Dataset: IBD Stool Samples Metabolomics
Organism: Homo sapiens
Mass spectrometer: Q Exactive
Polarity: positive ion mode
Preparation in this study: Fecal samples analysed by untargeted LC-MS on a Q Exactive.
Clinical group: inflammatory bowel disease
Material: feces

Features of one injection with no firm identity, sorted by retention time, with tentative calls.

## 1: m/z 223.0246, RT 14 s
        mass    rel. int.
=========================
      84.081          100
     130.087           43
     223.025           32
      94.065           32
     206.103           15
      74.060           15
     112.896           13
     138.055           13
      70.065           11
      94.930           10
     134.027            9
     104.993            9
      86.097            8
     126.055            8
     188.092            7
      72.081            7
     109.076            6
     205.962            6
Low-mass fragments fit 74.060 C3H8NO+. No formula scored well. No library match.

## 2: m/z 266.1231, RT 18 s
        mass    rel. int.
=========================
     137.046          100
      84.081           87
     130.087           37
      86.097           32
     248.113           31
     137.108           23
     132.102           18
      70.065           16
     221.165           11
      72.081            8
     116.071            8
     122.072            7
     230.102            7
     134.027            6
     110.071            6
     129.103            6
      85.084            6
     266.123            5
Likely formula C10H19NO7 ([M+H]+, ion C10H20NO7+). This scan alone may not settle the call.
Assigned peaks: 266.123: C10H20NO7+ (precursor); 248.113: C10H18NO6+ (H2O lost); 230.102: C10H16NO5+ (2 H2O lost); 132.102: C6H14NO2+; 130.087: C6H12NO2+; 116.071: C5H10NO2+; 86.097: C5H12N+; 84.081: C5H10N+; 72.081: C4H10N+; 70.065: C4H8N+

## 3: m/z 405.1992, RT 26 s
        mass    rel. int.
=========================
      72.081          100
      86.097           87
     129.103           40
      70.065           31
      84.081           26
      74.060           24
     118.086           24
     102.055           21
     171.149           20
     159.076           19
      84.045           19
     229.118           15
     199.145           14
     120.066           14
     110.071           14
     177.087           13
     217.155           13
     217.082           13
Likely formula C16H28N4O8 ([M+H]+, ion C16H29N4O8+).
Assigned peaks: 229.118: C10H17N2O4+; 217.155: C10H21N2O3+; 217.082: C8H13N2O5+; 199.145: C10H19N2O2+; 177.087: C6H13N2O4+; 171.149: C9H19N2O+; 159.076: C6H11N2O3+; 129.103: C6H13N2O+; 120.066: C4H10NO3+; 118.086: C5H12NO2+; 110.071: C5H8N3+; 102.055: C4H8NO2+; 86.097: C5H12N+; 84.081: C5H10N+; 84.045: C4H6NO+; 74.060: C3H8NO+; 72.081: C4H10N+; 70.065: C4H8N+

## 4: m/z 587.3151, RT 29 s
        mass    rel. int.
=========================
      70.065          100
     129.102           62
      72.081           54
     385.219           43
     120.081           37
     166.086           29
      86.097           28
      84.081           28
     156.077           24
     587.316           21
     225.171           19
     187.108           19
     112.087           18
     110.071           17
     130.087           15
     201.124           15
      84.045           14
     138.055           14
Low-mass fragments fit 156.077 C6H10N3O2+, 138.055 C7H8NO2+, 130.087 C6H12NO2+, 129.102 C6H13N2O+, 120.081 C8H10N+, 112.087 C5H10N3+, 110.071 C5H8N3+, 86.097 C5H12N+, 84.081 C5H10N+, 84.045 C4H6NO+, 72.081 C4H10N+, 70.065 C4H8N+. No formula scored well. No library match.

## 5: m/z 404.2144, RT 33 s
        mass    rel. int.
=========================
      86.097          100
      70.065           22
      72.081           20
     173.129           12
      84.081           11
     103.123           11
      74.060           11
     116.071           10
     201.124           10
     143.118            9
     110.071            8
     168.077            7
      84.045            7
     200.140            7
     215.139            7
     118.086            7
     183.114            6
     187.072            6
Likely formula C16H29N5O7 ([M+H]+, ion C16H30N5O7+). This scan alone may not settle the call.
Assigned peaks: 215.139: C10H19N2O3+; 201.124: C9H17N2O3+; 200.140: C9H18N3O2+; 187.072: C7H11N2O4+; 183.114: C9H15N2O2+; 173.129: C8H17N2O2+; 168.077: C7H10N3O2+; 143.118: C7H15N2O+; 118.086: C5H12NO2+; 116.071: C5H10NO2+; 110.071: C5H8N3+; 103.123: C5H15N2+; 86.097: C5H12N+; 84.081: C5H10N+; 84.045: C4H6NO+; 74.060: C3H8NO+; 72.081: C4H10N+; 70.065: C4H8N+
Chance of each structure for C16H29N5O7 [M+H]+: CC(NC(=O)C(CC(N)=O)NC(=O)C(N)C(C)O)C(=O)NC(C(=O)O)C(C)C (in silico): 0.15; not listed: 0.85

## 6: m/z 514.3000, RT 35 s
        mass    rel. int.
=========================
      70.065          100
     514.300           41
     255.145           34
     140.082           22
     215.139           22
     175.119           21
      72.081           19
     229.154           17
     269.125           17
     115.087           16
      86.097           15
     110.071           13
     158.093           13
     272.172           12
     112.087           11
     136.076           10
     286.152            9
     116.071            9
Low-mass fragments fit 158.093 C6H12N3O2+, 140.082 C6H10N3O+, 136.076 C8H10NO+, 116.071 C5H10NO2+, 115.087 C5H11N2O+, 112.087 C5H10N3+, 110.071 C5H8N3+, 86.097 C5H12N+, 72.081 C4H10N+, 70.065 C4H8N+. No formula scored well. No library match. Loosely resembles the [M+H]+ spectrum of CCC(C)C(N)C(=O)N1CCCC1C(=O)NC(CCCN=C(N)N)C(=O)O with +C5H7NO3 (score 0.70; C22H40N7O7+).

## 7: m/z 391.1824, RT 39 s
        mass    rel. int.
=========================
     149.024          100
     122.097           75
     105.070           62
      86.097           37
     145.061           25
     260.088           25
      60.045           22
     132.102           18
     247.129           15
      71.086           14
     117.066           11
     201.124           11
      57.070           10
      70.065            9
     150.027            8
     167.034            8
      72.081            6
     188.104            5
Tentative composition C15H27N4O8+.
Assigned peaks: 260.088: C9H14N3O6+; 247.129: C10H19N2O5+; 201.124: C9H17N2O3+; 188.104: C7H14N3O3+; 167.034: C8H7O4+; 149.024: C8H5O3+; 145.061: C5H9N2O3+; 132.102: C6H14NO2+; 122.097: C8H12N+; 117.066: C4H9N2O2+; 105.070: C8H9+; 86.097: C5H12N+; 72.081: C4H10N+; 71.086: C5H11+; 70.065: C4H8N+; 60.045: C2H6NO+; 57.070: C4H9+

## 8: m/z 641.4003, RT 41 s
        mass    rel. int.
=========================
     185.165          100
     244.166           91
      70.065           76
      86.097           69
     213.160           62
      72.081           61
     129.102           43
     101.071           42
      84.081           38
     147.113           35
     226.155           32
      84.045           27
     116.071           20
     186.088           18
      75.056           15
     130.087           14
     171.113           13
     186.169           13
Low-mass fragments fit 171.113 C8H15N2O2+, 147.113 C6H15N2O2+, 130.087 C6H12NO2+, 129.102 C6H13N2O+, 116.071 C5H10NO2+, 101.071 C4H9N2O+, 86.097 C5H12N+, 84.081 C5H10N+, 84.045 C4H6NO+, 75.056 C2H7N2O+, 72.081 C4H10N+, 70.065 C4H8N+. No formula scored well. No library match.

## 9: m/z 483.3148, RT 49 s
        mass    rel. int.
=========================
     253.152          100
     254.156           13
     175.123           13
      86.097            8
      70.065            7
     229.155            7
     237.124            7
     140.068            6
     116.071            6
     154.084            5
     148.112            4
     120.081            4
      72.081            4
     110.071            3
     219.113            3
Tentative composition C22H44N4NaO6+. Likely class: Carboxylic acids and derivatives.
Assigned peaks: 253.152: C11H22N2NaO3+; 237.124: C12H17N2O3+; 229.155: C11H21N2O3+; 175.123: C11H15N2+; 154.084: C6H13NNaO2+; 148.112: C10H14N+; 140.068: C5H11NNaO2+; 120.081: C8H10N+; 116.071: C5H10NO2+; 86.097: C5H12N+; 72.081: C4H10N+; 70.065: C4H8N+

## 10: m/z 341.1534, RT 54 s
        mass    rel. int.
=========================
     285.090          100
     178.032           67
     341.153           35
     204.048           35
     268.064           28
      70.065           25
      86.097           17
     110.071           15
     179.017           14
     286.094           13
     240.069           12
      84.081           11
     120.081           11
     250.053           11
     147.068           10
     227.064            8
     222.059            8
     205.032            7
Losses from the precursor: C4H8 to 285.090. Low-mass fragments fit 120.081 C8H10N+, 110.071 C5H8N3+, 86.097 C5H12N+, 84.081 C5H10N+, 70.065 C4H8N+. Tentative formulas, best first: C16H25N2O4S+ (score 0.18, explains 73%). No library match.

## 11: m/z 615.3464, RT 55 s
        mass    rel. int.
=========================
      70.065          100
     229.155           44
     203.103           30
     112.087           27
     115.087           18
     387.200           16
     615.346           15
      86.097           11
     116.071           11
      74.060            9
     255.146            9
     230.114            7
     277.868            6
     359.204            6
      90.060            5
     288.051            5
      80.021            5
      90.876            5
Low-mass fragments fit 116.071 C5H10NO2+, 115.087 C5H11N2O+, 112.087 C5H10N3+, 86.097 C5H12N+, 74.060 C3H8NO+, 70.065 C4H8N+. No formula scored well. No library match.

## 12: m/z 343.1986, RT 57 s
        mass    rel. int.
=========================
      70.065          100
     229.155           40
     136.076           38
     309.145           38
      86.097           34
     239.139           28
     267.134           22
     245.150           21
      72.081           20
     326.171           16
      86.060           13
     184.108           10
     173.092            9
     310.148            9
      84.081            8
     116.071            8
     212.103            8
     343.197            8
Tentatively Asn-Pro-Ile, CCC(C)C(NC(=O)C1CCCN1C(=O)C(N)CC(N)=O)C(=O)O or a related isomer (C15H26N4O5, [M+H]+).
Assigned peaks: 343.197: C15H27N4O5+ (precursor); 326.171: C15H24N3O5+ (NH3 lost); 267.134: C13H19N2O4+ (C2H8N2O lost); 245.150: C11H21N2O4+ (C4H6N2O lost); 239.139: C12H19N2O3+; 229.155: C11H21N2O3+; 212.103: C9H14N3O3+; 184.108: C8H14N3O2+; 173.092: C7H13N2O3+; 136.076: C8H10NO+; 116.071: C5H10NO2+; 86.097: C5H12N+; 86.060: C4H8NO+; 84.081: C5H10N+; 72.081: C4H10N+; 70.065: C4H8N+
Chance of each structure for C15H26N4O5 [M+H]+: Asn-Pro-Ile, CCC(C)C(NC(=O)C1CCCN1C(=O)C(N)CC(N)=O)C(=O)O: 0.14; Asn-Pro-Leu, CC(C)CC(NC(=O)C1CCCN1C(=O)C(N)CC(N)=O)C(=O)O: 0.08; not listed: 0.78

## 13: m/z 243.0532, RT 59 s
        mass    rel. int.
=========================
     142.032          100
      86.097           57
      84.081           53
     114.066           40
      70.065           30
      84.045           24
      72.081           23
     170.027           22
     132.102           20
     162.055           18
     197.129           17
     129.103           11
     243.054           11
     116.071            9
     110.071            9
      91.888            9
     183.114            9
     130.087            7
Low-mass fragments fit 116.071 C5H10NO2+, 114.066 C4H8N3O+, 110.071 C5H8N3+, 84.081 C5H10N+, 84.045 C4H6NO+, 72.081 C4H10N+, 70.065 C4H8N+. No formula scored well. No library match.

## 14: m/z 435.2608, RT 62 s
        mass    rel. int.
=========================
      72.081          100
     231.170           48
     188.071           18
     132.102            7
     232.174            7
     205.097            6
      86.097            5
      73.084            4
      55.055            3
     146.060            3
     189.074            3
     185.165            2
Tentative composition C22H35N4O5+. The call may need more than this one scan.
Assigned peaks: 231.170: C11H23N2O3+; 205.097: C11H13N2O2+; 188.071: C11H10NO2+; 132.102: C6H14NO2+; 86.097: C5H12N+; 72.081: C4H10N+

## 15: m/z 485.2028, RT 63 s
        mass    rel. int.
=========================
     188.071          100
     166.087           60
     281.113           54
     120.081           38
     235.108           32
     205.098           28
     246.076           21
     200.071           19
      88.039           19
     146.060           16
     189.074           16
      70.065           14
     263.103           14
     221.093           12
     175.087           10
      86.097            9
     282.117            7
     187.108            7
Likely formula C24H28N4O7 ([M+H]+, ion C24H29N4O7+).
Assigned peaks: 281.113: C13H17N2O5+; 263.103: C13H15N2O4+; 246.076: C13H12NO4+; 235.108: C12H15N2O3+; 221.093: C11H13N2O3+; 205.098: C11H13N2O2+; 200.071: C12H10NO2+; 188.071: C11H10NO2+; 187.108: C8H15N2O3+; 175.087: C10H11N2O+; 166.087: C9H12NO2+; 146.060: C9H8NO+; 120.081: C8H10N+; 88.039: C3H6NO2+; 86.097: C5H12N+; 70.065: C4H8N+
Chance of each structure: NC(Cc1ccccc1)C(=O)NCC(=O)NC(CC(=O)O)C(=O)NC(Cc1ccccc1)C(=O)O as [M+H]+ (in silico): 0.06; O=C(O)CC(NC(Cc1c[nH]c2ccccc12)C(=O)O)C(=O)NC(Cc1ccccc1)C(=O)O as [M+NH4]+ (in silico): 0.05; not listed: 0.89

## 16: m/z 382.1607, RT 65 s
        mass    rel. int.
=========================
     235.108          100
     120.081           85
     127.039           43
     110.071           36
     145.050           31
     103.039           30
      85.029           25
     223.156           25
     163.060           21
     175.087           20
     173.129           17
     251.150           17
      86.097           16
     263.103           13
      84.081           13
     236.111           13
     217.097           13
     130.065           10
Tentative composition C17H24N3O7+.
Assigned peaks: 263.103: C13H15N2O4+; 235.108: C12H15N2O3+; 217.097: C12H13N2O2+; 175.087: C10H11N2O+; 173.129: C8H17N2O2+; 163.060: C6H11O5+; 145.050: C6H9O4+; 130.065: C9H8N+; 127.039: C6H7O3+; 120.081: C8H10N+; 110.071: C5H8N3+; 103.039: C4H7O3+; 86.097: C5H12N+; 85.029: C4H5O2+; 84.081: C5H10N+
Chance of each structure for C17H23N3O7 [M+H]+: Asp-Phe-Thr, CC(O)C(NC(=O)C(Cc1ccccc1)NC(=O)C(N)CC(=O)O)C(=O)O: 0.20; Phe-Asp-Thr, CC(O)C(NC(=O)C(CC(=O)O)NC(=O)C(N)Cc1ccccc1)C(=O)O: 0.09; Phe-Ser-Glu, NC(Cc1ccccc1)C(=O)NC(CO)C(=O)NC(CCC(=O)O)C(=O)O: 0.04; not listed: 0.67

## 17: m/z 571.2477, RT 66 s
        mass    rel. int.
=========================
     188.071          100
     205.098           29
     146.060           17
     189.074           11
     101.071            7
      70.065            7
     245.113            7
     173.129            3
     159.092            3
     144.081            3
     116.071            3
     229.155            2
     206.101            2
Low-mass fragments fit 101.071 C4H9N2O+, 70.065 C4H8N+. No formula scored well. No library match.

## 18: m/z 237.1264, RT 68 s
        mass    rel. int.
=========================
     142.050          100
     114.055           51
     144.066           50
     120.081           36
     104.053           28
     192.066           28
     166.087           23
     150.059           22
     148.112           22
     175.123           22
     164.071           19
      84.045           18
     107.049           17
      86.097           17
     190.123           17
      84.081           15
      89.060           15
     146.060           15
Low-mass fragments fit 107.049 C7H7O+, 89.060 C4H9O2+, 86.097 C5H12N+, 84.081 C5H10N+. No formula scored well. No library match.

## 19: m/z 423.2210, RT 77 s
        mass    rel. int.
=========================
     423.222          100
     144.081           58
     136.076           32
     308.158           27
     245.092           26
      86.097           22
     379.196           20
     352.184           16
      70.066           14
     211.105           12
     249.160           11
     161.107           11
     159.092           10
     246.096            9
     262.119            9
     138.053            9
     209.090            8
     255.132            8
Likely formula C18H32N4O6 ([M+Na]+, ion C18H32N4NaO6+). This scan alone may not settle the call.
Assigned peaks: 423.222: C18H32N4NaO6+ (precursor); 379.196: C16H28N4NaO5+ (C2H4O lost); 352.184: C15H27N3NaO5+ (C3H5NO lost); 308.158: C13H23N3NaO4+; 262.119: C13H19NaO4+•; 255.132: C10H20N2NaO4+; 249.160: C14H21N2O2+; 211.105: C8H16N2NaO3+; 209.090: C8H14N2NaO3+; 161.107: C10H13N2+; 159.092: C10H11N2+; 144.081: C10H10N+; 138.053: C5H9NNaO2+; 136.076: C8H10NO+; 86.097: C5H12N+; 70.066: C4H8N+

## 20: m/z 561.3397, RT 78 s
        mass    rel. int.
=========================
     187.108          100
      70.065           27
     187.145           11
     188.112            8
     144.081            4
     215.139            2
Low-mass fragments fit 70.065 C4H8N+. Tentative formulas, best first: C27H49N2O10+ (score 0.24, explains 90%). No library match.

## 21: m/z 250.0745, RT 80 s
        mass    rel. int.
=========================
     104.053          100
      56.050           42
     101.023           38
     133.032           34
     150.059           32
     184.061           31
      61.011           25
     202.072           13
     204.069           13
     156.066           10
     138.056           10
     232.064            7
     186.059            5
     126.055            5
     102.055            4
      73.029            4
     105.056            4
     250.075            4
[M+H]+ of C9H15NO5S, probably N-succinyl methionine, CSCCC(NC(=O)CCC(=O)O)C(=O)O. Likely class: Carboxylic acids and derivatives.
Assigned peaks: 250.075: C9H16NO5S+ (precursor); 232.064: C9H14NO4S+ (H2O lost); 204.069: C8H14NO3S+ (CH2O2 lost); 202.072: C8H12NO5+ (CH4S lost); 186.059: C8H12NO2S+ (CH2O2 + H2O lost); 184.061: C8H10NO4+ (CH6OS lost); 156.066: C7H10NO3+ (C2H6O2S lost); 150.059: C5H12NO2S+; 138.056: C7H8NO2+; 133.032: C5H9O2S+; 126.055: C6H8NO2+; 104.053: C4H10NS+; 102.055: C4H8NO2+; 101.023: C4H5O3+; 73.029: C3H5O2+; 61.011: C2H5S+; 56.050: C3H6N+
Chance of each structure for C9H15NO5S [M+H]+: N-succinyl methionine, CSCCC(NC(=O)CCC(=O)O)C(=O)O: 0.76; not listed: 0.24

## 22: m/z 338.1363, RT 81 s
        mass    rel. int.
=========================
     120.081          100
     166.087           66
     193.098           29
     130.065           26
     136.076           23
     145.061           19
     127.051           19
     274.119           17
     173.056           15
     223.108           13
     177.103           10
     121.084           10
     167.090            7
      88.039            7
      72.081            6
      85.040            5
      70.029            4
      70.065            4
Tentatively Asp-Gly-Phe, NC(CC(=O)O)C(=O)NCC(=O)NC(Cc1ccccc1)C(=O)O or a related isomer (C15H19N3O6, [M+H]+).
Assigned peaks: 274.119: C14H16N3O3+ (CH2O2 + H2O lost); 223.108: C11H15N2O3+; 193.098: C10H13N2O2+; 177.103: C10H13N2O+; 173.056: C6H9N2O4+; 166.087: C9H12NO2+; 145.061: C5H9N2O3+; 136.076: C8H10NO+; 130.065: C9H8N+; 127.051: C5H7N2O2+; 120.081: C8H10N+; 88.039: C3H6NO2+; 85.040: C3H5N2O+; 72.081: C4H10N+; 70.065: C4H8N+; 70.029: C3H4NO+
Chance of each structure for C15H19N3O6 [M+H]+: Asp-Gly-Phe, NC(CC(=O)O)C(=O)NCC(=O)NC(Cc1ccccc1)C(=O)O: 0.60; not listed: 0.40

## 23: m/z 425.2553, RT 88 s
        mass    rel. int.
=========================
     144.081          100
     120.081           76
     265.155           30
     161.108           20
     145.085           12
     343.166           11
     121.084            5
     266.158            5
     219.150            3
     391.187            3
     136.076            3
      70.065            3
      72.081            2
Tentative formulas, best first: C24H33N4O3+ (score 0.57, explains 87%). If right, neutral C24H32N4O3, [M+H]+. If C24H33N4O3+: fragments: 265.155 C14H21N2O3+, 161.108 C10H13N2+, 144.081 C10H10N+, 120.081 C8H10N+. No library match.

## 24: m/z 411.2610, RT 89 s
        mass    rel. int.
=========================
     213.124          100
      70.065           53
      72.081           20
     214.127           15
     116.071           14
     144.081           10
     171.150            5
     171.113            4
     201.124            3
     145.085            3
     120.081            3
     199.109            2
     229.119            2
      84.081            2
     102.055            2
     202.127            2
[M+H]+ of C20H34N4O5; probably CC(C)C(N)C(=O)NC(C(=O)N1CCCC1C(=O)N1CCCC1C(=O)O)C(C)C or a near isomer. Likely class: Polypeptides.
Assigned peaks: 213.124: C10H17N2O3+; 171.150: C9H19N2O+; 144.081: C10H10N+; 116.071: C5H10NO2+; 72.081: C4H10N+; 70.065: C4H8N+
Chance of each structure for C20H34N4O5 [M+H]+: CC(C)C(N)C(=O)NC(C(=O)N1CCCC1C(=O)N1CCCC1C(=O)O)C(C)C: 0.74; not listed: 0.26

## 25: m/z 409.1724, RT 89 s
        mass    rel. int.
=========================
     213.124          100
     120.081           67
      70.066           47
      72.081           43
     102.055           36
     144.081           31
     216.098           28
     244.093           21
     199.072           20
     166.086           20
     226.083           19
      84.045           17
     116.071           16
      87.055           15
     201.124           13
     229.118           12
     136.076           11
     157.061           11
Tentatively Glu-Asn-Phe, NC(=O)CC(NC(=O)C(N)CCC(=O)O)C(=O)NC(Cc1ccccc1)C(=O)O or a related isomer (C18H24N4O7, [M+H]+).
Assigned peaks: 244.093: C9H14N3O5+; 229.118: C10H17N2O4+; 226.083: C9H12N3O4+; 216.098: C8H14N3O4+; 213.124: C10H17N2O3+; 201.124: C9H17N2O3+; 199.072: C8H11N2O4+; 166.086: C9H12NO2+; 157.061: C6H9N2O3+; 144.081: C10H10N+; 136.076: C8H10NO+; 120.081: C8H10N+; 116.071: C5H10NO2+; 102.055: C4H8NO2+; 87.055: C3H7N2O+; 84.045: C4H6NO+; 72.081: C4H10N+; 70.066: C4H8N+
Chance of each structure for C18H24N4O7 [M+H]+: Asn-Glu-Phe, NC(=O)CC(N)C(=O)NC(CCC(=O)O)C(=O)NC(Cc1ccccc1)C(=O)O: 0.28; Glu-Asn-Phe, NC(=O)CC(NC(=O)C(N)CCC(=O)O)C(=O)NC(Cc1ccccc1)C(=O)O: 0.07; not listed: 0.65
